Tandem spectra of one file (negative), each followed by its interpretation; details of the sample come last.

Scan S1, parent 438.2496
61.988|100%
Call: Best ion formula, uncertain: C23H36NO7-. CE 27.5.

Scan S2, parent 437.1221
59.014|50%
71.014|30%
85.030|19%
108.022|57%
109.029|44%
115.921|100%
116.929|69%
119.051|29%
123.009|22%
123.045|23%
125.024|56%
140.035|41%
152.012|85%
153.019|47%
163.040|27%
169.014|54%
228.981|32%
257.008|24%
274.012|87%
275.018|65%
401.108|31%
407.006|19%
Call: By mass alone: 140.035 C6H6NO3-, 125.024 C6H5O3-, 109.029 C6H5O2-, 85.030 C4H5O2-, 71.014 C3H3O2-, 59.014 C2H3O2-. CE 27.5.

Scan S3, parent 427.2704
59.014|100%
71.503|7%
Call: Likely formula C23H40O7 ([M-H]-, ion C23H39O7-). CE 27.5.
Annotated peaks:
  59.014 = C2H3O2-

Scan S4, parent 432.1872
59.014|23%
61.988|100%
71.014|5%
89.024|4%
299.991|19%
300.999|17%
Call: Best ion formula, uncertain: C19H30NO10-. CE 27.5.
Annotated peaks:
  89.024 = C3H5O3-
  71.014 = C3H3O2-
  59.014 = C2H3O2-

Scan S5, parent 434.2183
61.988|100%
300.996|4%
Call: Ranked ion formulas (unconfirmed): C23H32NO7- (score 0.72, explains 64%). CE 27.5.

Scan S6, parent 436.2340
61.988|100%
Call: Best ion formula, uncertain: C23H34NO7-. CE 27.5.

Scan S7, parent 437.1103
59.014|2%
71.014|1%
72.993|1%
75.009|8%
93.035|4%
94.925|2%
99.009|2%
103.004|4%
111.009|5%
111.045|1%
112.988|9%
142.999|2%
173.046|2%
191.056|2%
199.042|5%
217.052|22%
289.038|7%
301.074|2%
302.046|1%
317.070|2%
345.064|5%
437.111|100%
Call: By mass alone: 142.999 C5H3O5-, 111.045 C6H7O2-, 111.009 C5H3O3-, 103.004 C3H3O4-, 99.009 C4H3O3-, 93.035 C6H5O-, 75.009 C2H3O3-, 72.993 C2HO3-, 71.014 C3H3O2-, 59.014 C2H3O2-. Commonly read as 93.035 (phenolate), though other structures fit. Ranked ion formulas (unconfirmed): C21H17N4O7- (score 0.36, explains 90%). CE 27.5.

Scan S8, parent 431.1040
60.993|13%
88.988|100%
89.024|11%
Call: Ranked ion formulas (unconfirmed): C14H23O15- (score 0.71, explains 96%); C18H25O8P2- (score 0.24, explains 96%). Assuming C14H23O15-: fragment formulas: 89.024 C3H5O3-, 88.988 C2HO4-, 60.993 CHO3-. CE 27.5.

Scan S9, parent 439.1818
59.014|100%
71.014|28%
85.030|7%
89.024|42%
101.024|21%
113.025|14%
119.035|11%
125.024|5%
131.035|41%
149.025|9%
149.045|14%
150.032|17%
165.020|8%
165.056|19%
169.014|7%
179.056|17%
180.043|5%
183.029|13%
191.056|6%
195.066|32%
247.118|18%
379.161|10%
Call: Likely formula C16H28O10 ([M+CH3COO]-, ion C18H31O12-). CE 27.5.
Annotated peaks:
  379.161 = C16H27O10- (C2H4O2 lost)
  247.118 = C11H19O6-
  195.066 = C10H11O4-
  191.056 = C7H11O6-
  183.029 = C8H7O5-
  179.056 = C6H11O6-
  169.014 = C7H5O5-
  165.056 = C9H9O3-
  165.020 = C8H5O4-
  150.032 = C8H6O3-•
  149.045 = C5H9O5-
  149.025 = C8H5O3-
  131.035 = C5H7O4-
  125.024 = C6H5O3-
  119.035 = C4H7O4-
  113.025 = C5H5O3-
  101.024 = C4H5O3-
  89.024 = C3H5O3-
  85.030 = C4H5O2-
  71.014 = C3H3O2-
  59.014 = C2H3O2-

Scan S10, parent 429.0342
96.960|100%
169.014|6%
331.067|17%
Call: Ranked ion formulas (unconfirmed): C13H17O14S- (score 0.17, explains 97%). CE 27.5.

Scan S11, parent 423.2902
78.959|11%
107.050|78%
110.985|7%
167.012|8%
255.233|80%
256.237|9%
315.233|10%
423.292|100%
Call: Best ion formula, uncertain: C28H39O3-. CE 27.5.
Annotated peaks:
  423.292 = precursor
  315.233 = C21H31O2-
  255.233 = C16H31O2-
  107.050 = C7H7O-

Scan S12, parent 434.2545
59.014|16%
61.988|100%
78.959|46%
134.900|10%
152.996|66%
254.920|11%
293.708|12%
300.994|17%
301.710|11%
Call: Best ion formula, uncertain: C24H36NO6-. Some main peaks are unassigned, so the spectrum may be mixed. CE 27.5.

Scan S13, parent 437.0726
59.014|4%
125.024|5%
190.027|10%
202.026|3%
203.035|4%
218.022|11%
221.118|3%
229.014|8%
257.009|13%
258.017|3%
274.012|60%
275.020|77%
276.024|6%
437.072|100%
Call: [M-H]- of C19H18O12; a weak lead is O=c1c2cc(O)c(O)cc2oc2cc(O)c(OC3OC(CO)C(O)C(O)C3O)c(O)c12 or something close to it. Likely class: Benzopyrans. CE 27.5.
Annotated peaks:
  437.072 = precursor
  275.020 = C13H7O7-
  218.022 = C11H6O5-•
  203.035 = C11H7O4-
  190.027 = C10H6O4-•
  125.024 = C6H5O3-
  59.014 = C2H3O2-

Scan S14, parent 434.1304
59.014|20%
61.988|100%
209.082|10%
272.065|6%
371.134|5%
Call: Best ion formula, uncertain: C17H24NO12-. CE 27.5.
Annotated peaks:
  209.082 = C11H13O4-
  59.014 = C2H3O2-

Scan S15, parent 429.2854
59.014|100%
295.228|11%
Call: Likely formula C23H42O7 ([M-H]-, ion C23H41O7-). Likely class: Fatty Acyls. CE 27.5.
Annotated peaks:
  295.228 = C18H31O3-
  59.014 = C2H3O2-

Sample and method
Species named by the depositors: Toxicodendron succedaneum
Acquired on: Q Exactive
Title: Reference metabolome of Toxicodendron succedaneum, several tissues, redundant spectra removed
